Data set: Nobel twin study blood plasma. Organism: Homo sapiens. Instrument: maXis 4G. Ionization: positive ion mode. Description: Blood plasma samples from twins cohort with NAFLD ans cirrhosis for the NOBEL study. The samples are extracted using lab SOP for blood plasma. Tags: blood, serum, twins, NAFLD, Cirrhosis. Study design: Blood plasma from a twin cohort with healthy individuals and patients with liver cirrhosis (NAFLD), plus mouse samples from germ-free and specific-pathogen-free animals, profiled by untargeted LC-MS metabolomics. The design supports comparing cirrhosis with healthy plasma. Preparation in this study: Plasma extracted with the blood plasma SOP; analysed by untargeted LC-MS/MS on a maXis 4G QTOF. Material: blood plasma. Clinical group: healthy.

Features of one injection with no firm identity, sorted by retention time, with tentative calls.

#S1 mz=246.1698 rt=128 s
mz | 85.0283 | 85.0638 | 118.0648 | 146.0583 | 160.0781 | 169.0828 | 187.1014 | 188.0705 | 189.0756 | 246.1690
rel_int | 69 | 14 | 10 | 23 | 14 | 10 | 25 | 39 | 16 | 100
Ion formula C12H24NO4+; adduct and structure open.

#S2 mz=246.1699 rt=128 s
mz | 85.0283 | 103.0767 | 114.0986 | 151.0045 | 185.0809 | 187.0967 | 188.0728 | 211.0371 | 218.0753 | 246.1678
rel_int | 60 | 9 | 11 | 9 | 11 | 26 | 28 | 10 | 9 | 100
Losses from the precursor: C3H9N to 187.0967. By mass alone: 85.0283 C4H5O2+. No confident formula. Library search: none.

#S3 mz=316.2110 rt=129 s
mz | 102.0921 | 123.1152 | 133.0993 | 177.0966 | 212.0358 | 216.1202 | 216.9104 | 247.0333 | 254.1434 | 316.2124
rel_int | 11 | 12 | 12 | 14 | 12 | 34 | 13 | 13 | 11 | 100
Best ion formula, uncertain: C16H30NO5+. This scan alone may not settle the call. Some main peaks are unassigned, so the spectrum may be mixed.

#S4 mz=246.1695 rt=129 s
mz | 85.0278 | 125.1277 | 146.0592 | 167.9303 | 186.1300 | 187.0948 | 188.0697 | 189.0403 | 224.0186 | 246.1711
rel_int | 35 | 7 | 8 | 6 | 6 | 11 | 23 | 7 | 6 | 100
Best ion formula, uncertain: C12H24NO4+.

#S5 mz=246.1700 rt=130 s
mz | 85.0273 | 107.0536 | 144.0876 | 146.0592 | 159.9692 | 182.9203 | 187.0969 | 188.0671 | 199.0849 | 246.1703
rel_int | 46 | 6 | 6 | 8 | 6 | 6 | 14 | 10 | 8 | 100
Ion formula C12H24NO4+; adduct and structure open.

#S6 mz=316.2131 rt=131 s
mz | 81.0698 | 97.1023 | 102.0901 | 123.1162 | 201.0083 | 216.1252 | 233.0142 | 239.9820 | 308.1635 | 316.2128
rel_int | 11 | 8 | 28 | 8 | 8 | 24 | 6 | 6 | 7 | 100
Best ion formula, uncertain: C16H30NO5+. This scan alone may not settle the call.

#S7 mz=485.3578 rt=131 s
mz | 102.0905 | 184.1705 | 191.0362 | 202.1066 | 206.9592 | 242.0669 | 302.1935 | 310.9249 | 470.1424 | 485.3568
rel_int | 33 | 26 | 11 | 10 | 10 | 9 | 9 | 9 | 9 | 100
Best ion formula, uncertain: C26H49N2O6+.

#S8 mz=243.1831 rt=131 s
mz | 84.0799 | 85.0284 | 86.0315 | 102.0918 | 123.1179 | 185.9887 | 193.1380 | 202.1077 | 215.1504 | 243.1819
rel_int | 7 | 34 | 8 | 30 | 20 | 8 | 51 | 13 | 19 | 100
By mass alone: 102.0918 C5H12NO+. No confident formula. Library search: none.

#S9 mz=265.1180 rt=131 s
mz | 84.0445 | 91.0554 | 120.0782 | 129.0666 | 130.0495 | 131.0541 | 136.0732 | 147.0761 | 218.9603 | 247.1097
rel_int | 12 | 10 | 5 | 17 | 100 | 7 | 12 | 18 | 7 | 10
[M+H]+ of C13H16N2O4; best candidate, uncertain: Phenylacetylglutamine, NC(=O)CCC(NC(=O)Cc1ccccc1)C(=O)O. This scan alone may not settle the call.
Structure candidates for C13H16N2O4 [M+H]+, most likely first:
- Phenylacetylglutamine, NC(=O)CCC(NC(=O)Cc1ccccc1)C(=O)O 0.52
- not listed 0.48
Assigned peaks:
- 147.0761 C5H11N2O3+
- 130.0495 C5H8NO3+
- 129.0666 C5H9N2O2+
- 84.0445 C4H6NO+

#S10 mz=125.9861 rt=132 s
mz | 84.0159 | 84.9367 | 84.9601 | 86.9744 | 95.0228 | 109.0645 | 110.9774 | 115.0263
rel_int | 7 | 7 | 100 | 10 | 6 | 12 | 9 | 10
Likely inorganic or metal-containing ion.

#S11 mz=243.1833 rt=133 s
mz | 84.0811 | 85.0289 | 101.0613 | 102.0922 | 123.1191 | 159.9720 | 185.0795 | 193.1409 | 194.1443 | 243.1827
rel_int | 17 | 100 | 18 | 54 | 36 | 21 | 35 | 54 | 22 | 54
By mass alone: 84.0811 C5H10N+. No confident formula. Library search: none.

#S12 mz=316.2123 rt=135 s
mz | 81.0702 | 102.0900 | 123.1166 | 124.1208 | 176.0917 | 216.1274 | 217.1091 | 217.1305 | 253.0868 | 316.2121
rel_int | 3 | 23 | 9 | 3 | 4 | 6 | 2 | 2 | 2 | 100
Best ion formula, uncertain: C16H30NO5+. This scan alone may not settle the call.

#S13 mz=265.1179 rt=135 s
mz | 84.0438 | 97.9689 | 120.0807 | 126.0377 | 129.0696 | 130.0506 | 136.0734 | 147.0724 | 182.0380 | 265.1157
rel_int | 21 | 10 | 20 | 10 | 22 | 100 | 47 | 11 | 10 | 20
[M+H]+ of C13H16N2O4; best candidate, uncertain: Phenylacetylglutamine, NC(=O)CCC(NC(=O)Cc1ccccc1)C(=O)O. Class: Carboxylic acids and derivatives.
Structure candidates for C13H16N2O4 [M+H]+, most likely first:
- Phenylacetylglutamine, NC(=O)CCC(NC(=O)Cc1ccccc1)C(=O)O 0.56
- not listed 0.44
Assigned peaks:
- 265.1157 precursor
- 130.0506 C5H8NO3+
- 129.0696 C10H9+
- 120.0807 C8H10N+
- 84.0438 C4H6NO+

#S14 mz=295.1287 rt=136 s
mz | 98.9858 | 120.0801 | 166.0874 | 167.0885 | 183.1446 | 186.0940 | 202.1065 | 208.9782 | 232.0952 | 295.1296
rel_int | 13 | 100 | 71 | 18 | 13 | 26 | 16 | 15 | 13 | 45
Likely formula C14H18N2O5 ([M+H]+, ion C14H19N2O5+).

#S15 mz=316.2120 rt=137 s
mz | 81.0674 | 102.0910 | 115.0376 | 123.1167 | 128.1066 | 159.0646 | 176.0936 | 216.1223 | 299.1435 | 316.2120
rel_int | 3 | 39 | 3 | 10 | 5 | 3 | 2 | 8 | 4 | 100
Likely formula C16H29NO5 ([M+H]+, ion C16H30NO5+).
Structure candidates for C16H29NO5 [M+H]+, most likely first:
- COC(=O)CCC(=O)OCCN1C(C)(C)CC(O)CC1(C)C 0.32
- C=C(CC(=O)OC)OOCCN1C(C)(C)CC(O)CC1(C)C 0.11
- not listed 0.57
Assigned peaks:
- 316.2120 precursor
- 216.1223 C10H18NO4+
- 159.0646 C7H11O4+
- 128.1066 C7H14NO+
- 123.1167 C9H15+
- 102.0910 C5H12NO+
